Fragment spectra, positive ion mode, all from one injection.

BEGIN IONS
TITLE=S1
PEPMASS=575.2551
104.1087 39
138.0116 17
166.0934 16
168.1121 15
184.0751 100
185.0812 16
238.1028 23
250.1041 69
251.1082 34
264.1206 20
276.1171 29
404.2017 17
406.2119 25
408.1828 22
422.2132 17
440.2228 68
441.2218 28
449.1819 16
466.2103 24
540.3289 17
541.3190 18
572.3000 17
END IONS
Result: No confident formula. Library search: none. Elutes at 5.7 min.

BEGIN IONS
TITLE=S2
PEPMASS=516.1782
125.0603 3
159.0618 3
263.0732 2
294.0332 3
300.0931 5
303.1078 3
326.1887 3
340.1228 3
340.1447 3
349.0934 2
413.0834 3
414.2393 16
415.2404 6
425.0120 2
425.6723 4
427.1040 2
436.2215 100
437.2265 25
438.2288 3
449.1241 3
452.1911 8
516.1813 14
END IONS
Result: Losses from the precursor: SO3 to 436.2215. Tentative formulas, best first: C23H31N3NaO7S+, score 0.10. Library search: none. Elutes at 3.7 min.

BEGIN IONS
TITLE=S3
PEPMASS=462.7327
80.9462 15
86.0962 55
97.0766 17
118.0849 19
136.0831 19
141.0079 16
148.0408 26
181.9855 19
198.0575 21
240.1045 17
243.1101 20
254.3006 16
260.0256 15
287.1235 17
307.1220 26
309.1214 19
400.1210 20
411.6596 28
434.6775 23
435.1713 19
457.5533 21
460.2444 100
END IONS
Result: Low-mass fragments fit 97.0766 C5H9N2+, 86.0962 C5H12N+. Often a marker: 86.0962 (leucine or isoleucine immonium); isomers are possible. No confident formula. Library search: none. Elutes at 3.5 min.

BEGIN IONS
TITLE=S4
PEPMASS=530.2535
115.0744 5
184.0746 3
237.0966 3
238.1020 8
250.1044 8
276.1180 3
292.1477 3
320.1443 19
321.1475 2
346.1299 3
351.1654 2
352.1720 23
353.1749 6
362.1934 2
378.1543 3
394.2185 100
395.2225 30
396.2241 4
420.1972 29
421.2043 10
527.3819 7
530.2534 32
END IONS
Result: Tentative formulas, best first: C24H40N3O8S+, score 0.17. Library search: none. Elutes at 8.8 min.

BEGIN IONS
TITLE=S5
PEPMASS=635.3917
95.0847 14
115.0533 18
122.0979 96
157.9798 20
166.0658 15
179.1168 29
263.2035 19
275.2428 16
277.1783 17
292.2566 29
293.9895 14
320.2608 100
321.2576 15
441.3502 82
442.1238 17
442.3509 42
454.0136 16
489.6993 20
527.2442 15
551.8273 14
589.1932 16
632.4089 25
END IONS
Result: Low-mass fragments fit 166.0658 C12H8N+. No confident formula. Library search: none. Elutes at 7.0 min.

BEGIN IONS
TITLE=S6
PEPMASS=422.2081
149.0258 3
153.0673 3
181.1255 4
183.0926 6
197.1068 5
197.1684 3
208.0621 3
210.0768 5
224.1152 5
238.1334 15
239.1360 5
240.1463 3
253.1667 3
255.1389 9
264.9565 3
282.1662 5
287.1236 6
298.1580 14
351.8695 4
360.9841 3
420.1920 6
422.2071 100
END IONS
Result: Tentative composition C24H28N3O4+. Elutes at 4.0 min.

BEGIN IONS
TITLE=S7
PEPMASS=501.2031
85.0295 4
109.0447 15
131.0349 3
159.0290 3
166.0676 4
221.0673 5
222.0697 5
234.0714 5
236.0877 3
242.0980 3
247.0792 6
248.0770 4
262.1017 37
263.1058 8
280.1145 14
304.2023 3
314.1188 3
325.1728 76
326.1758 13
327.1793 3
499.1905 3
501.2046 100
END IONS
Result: Likely formula C26H29FN2O7 ([M+H]+, ion C26H30FN2O7+). Elutes at 4.1 min.

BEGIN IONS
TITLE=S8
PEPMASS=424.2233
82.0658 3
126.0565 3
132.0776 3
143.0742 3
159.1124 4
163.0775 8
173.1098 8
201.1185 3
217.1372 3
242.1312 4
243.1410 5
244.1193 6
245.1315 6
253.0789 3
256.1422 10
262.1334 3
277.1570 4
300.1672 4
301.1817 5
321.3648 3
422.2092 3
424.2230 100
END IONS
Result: Tentative composition C24H30N3O4+. Elutes at 5.1 min.

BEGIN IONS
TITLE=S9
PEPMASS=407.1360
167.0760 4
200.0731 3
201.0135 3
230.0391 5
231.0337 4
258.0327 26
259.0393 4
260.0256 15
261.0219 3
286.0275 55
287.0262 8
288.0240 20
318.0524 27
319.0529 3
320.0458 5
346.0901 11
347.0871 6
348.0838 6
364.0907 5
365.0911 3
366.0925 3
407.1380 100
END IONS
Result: Likely Amlodipine metabolite M9, CCOC(=O)c1c(COCCN)nc(C)c(C(=O)OC)c1-c1ccccc1Cl (C20H23ClN2O5, [M+H]+). Elutes at 4.5 min.

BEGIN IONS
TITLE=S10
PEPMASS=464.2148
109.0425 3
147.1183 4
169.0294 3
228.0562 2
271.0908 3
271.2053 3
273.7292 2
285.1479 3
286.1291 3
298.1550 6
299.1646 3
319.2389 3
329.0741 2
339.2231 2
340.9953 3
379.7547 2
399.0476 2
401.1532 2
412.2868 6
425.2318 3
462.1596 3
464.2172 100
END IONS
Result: Tentative composition C24H31N3NaO5+. Another ion of the same compound would help confirm this. Elutes at 4.9 min.

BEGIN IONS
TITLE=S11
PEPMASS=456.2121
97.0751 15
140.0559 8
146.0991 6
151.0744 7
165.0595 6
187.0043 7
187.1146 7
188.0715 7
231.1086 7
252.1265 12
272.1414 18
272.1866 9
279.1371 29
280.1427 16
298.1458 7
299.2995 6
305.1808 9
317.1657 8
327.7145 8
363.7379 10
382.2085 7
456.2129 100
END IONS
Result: No confident formula. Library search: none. Elutes at 3.9 min.

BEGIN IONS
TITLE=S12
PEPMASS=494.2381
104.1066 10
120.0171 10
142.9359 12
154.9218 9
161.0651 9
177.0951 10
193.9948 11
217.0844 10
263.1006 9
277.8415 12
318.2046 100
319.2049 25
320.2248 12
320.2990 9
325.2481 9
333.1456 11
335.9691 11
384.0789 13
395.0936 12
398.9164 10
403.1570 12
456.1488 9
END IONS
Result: Tentative composition C25H36NO9+. A better scan would help confirm this. Elutes at 5.3 min.

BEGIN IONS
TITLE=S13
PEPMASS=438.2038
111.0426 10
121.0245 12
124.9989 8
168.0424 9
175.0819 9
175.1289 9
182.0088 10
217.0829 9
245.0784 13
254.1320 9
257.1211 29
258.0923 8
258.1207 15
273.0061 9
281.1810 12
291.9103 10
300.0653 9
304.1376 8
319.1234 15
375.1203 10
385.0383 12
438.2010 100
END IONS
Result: Tentative formulas, best first: C19H33N3NaO5S+, score 0.09. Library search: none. Elutes at 5.9 min.

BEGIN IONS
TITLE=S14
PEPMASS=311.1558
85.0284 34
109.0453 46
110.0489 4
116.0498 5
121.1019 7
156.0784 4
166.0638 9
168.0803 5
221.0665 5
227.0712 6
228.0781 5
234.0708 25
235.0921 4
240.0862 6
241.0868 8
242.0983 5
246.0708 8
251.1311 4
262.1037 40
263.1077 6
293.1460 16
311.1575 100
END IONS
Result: [M+H]+ of C19H19FN2O; best candidate, uncertain: N-desmethyl-citalopram, CNCCCC1(c2ccc(F)cc2)OCc2cc(C#N)ccc21. Likely class: Benzene and substituted derivatives. (p = 0.52). Elutes at 4.3 min.
Peak formulas, by exact mass: 109.0453 C7H6F+; 116.0498 C8H6N+; 168.0803 C12H10N+; 234.0708 C16H9FN+ (loss of C3H11NO); 235.0921 C17H12F+ (loss of C2H8N2O); 242.0983 C15H13FNO+ (loss of C4H7N); 262.1037 C18H13FN+ (loss of CH7NO); 293.1460 C19H18FN2+ (loss of H2O); 311.1575 C19H20FN2O+ (precursor)
Structure candidates for C19H19FN2O [M+H]+, most likely first: 0.52 N-desmethyl-citalopram, CNCCCC1(c2ccc(F)cc2)OCc2cc(C#N)ccc21; 0.10 [C-]#[N+]c1ccc2c(c1)COC2(CCCNC)c1ccc(F)cc1; 0.38 not listed

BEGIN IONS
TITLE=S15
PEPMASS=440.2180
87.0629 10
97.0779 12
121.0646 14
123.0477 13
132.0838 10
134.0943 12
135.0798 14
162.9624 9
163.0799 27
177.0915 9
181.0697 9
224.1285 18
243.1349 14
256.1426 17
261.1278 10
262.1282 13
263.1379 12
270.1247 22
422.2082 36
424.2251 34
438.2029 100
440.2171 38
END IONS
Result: Losses from the precursor: H2O to 422.2082. Tentative formulas, best first: C24H30N3O5+, score 0.73. If right, neutral C24H29N3O5, [M+H]+. If C24H30N3O5+: assigned ions: 422.2082 C24H28N3O4+, 270.1247 C15H16N3O2+, 261.1278 C19H17O+, 243.1349 C11H19N2O4+, 224.1285 C12H18NO3+, 177.0915 C11H13O2+, 135.0798 C9H11O+, 121.0646 C8H9O+. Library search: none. Elutes at 5.4 min.

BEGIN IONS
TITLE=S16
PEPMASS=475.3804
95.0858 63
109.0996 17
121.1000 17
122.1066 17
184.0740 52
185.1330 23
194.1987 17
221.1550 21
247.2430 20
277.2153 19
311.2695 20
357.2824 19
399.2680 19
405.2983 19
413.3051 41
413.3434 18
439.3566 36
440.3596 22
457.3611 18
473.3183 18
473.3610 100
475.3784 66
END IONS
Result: Low-mass fragments fit 95.0858 C7H11+. No confident formula. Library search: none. Elutes at 9.3 min.

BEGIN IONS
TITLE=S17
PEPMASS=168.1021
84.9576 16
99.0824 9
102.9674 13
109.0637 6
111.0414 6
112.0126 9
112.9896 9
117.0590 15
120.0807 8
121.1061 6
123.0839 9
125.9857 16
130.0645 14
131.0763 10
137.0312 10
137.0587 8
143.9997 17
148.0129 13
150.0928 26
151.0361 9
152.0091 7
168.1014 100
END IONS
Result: Likely formula C9H13NO2 ([M+H]+, ion C9H14NO2+). Elutes at 3.5 min.

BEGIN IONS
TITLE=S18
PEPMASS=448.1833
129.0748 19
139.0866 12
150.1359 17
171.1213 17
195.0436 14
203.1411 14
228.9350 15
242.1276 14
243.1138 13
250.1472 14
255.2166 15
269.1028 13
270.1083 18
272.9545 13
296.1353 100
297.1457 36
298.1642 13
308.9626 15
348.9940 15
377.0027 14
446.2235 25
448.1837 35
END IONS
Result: Low-mass fragments fit 139.0866 C7H11N2O+. No confident formula. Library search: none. Elutes at 4.8 min.

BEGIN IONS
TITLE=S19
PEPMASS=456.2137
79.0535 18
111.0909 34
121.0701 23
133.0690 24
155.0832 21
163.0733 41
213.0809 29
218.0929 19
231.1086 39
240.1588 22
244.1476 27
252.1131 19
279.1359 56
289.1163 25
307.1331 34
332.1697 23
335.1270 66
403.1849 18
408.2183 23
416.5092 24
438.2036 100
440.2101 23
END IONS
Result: Tentative composition C24H30N3O6+. Elutes at 4.7 min.

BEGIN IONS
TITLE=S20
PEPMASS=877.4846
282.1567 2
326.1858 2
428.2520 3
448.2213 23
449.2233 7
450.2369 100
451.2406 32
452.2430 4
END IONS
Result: Tentatively Ranolazine, COc1ccccc1OCC(O)CN1CCN(CC(=O)Nc2c(C)cccc2C)CC1 or a related isomer (C24H33N3O4, [2M+Na]+). Another ion of the same compound would help confirm this. (p = 0.59). Elutes at 4.1 min.
Peak formulas, by exact mass: 448.2213 C24H31N3NaO4+

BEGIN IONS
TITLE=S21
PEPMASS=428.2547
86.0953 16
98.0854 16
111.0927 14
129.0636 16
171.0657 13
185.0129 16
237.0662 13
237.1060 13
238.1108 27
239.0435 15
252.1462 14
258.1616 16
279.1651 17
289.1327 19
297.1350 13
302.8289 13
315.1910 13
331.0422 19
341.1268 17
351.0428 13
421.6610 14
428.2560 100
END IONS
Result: [M+H]+ of C24H33N3O4; best candidate, uncertain: Ranolazine, COc1ccccc1OCC(O)CN1CCN(CC(=O)Nc2c(C)cccc2C)CC1. Elutes at 3.9 min.

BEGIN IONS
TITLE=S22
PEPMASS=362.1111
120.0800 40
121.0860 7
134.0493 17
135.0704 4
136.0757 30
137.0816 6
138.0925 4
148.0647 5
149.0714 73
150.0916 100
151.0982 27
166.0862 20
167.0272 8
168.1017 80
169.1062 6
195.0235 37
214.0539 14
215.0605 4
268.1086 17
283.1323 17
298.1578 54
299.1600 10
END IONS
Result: Low-mass fragments fit 151.0982 C7H11N4+, 150.0916 C9H12NO+, 136.0757 C8H10NO+. Often a marker: 136.0757 (tyrosine immonium); isomers are possible. No confident formula. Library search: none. Elutes at 4.0 min.

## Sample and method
Organism: Homo sapiens
Mass spectrometer: maXis 4G
Preparation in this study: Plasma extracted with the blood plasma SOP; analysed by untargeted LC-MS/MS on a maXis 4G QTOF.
Material: blood plasma
Clinical group: healthy
Dataset: Nobel twin study blood plasma
Accession: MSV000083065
